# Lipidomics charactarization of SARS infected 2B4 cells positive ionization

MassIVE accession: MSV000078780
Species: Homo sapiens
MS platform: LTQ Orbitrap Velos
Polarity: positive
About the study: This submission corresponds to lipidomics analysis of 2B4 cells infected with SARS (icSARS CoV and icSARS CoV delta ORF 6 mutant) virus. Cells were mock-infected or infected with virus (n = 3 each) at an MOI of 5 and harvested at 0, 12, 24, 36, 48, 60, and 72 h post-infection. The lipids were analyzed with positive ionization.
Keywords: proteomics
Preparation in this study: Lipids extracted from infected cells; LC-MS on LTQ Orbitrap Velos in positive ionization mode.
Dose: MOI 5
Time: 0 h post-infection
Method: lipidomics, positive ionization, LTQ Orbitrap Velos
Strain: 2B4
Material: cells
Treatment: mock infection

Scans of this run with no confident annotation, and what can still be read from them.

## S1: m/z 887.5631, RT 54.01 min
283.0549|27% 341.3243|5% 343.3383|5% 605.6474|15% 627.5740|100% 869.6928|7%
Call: Best ion formula, uncertain: C47H84O13P+. A better scan would help confirm this.

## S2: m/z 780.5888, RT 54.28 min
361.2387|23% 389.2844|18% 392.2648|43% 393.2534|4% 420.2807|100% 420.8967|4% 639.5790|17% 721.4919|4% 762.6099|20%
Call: Best ion formula, uncertain: C45H83NO7P+. A better scan would help confirm this.

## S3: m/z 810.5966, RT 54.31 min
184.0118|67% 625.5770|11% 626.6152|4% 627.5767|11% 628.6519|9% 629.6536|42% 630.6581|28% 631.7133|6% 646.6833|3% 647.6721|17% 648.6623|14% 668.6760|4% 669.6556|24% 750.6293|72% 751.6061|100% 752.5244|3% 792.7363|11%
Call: Best ion formula, uncertain: C46H85NO8P+. A better scan would help confirm this.

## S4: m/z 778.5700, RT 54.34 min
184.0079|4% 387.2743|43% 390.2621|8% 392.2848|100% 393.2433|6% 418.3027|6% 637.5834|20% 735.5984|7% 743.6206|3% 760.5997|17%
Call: Best ion formula, uncertain: C45H81NO7P+. A better scan would help confirm this.

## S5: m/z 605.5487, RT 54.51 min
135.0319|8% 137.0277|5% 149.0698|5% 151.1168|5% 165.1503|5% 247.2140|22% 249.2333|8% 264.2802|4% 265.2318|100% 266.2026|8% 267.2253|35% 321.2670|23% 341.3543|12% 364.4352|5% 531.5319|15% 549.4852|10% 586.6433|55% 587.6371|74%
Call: The ion is C39H73O4+. A better scan would help confirm this. Much of the strong signal is not assigned to this ion.

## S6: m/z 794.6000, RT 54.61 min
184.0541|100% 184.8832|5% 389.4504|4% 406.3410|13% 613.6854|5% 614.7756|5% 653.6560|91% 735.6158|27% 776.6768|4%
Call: Best ion formula, uncertain: C46H85NO7P+. Much of the strong signal is not assigned to this ion.

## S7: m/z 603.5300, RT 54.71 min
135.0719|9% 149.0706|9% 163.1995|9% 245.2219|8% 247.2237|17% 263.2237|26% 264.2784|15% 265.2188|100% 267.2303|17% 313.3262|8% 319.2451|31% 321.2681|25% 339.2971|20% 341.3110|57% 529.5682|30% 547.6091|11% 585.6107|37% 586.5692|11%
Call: Best ion formula, uncertain: C39H71O4+. A better scan would help confirm this.

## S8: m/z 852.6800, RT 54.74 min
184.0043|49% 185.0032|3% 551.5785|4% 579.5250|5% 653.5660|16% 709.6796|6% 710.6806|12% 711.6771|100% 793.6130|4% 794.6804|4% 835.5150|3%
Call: C50H95NO7P+; most likely C50H94NO7P as [M+H]+. No structure assigned. A better scan would help confirm this.

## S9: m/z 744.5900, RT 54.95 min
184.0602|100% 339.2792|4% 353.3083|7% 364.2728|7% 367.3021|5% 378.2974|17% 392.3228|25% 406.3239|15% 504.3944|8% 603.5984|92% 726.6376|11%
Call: Best ion formula, uncertain: C42H83NO7P+. A better scan would help confirm this.

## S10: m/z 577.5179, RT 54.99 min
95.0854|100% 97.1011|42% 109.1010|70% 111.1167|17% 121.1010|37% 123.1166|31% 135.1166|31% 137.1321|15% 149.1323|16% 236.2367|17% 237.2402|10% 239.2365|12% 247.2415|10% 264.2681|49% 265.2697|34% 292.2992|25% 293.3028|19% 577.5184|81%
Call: Best ion formula, uncertain: C37H69O4+.

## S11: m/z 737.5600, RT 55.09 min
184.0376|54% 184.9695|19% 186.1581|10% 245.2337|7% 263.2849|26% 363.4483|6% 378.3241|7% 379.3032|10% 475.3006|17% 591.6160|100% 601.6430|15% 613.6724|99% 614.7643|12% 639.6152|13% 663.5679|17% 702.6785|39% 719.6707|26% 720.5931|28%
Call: Best ion formula, uncertain: C42H78N2O6P+. A better scan would help confirm this. Much of the strong signal is not assigned to this ion.

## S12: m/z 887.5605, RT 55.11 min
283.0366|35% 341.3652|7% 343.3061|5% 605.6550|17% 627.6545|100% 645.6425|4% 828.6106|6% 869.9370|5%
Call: The ion is C45H85NaO13P+. A better scan would help confirm this. Much of the strong signal is not assigned to this ion.

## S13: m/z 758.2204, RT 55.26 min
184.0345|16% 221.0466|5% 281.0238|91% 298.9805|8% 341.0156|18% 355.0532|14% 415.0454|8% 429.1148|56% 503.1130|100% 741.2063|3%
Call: Reads as siloxane background ion. A better scan would help confirm this.

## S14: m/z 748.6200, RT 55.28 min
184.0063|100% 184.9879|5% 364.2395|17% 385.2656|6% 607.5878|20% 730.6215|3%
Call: Best ion formula, uncertain: C42H87NO7P+. A better scan would help confirm this.

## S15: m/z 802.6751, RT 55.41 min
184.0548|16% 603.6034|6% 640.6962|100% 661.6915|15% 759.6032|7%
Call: Best ion formula, uncertain: C46H92NO9+. A better scan would help confirm this.
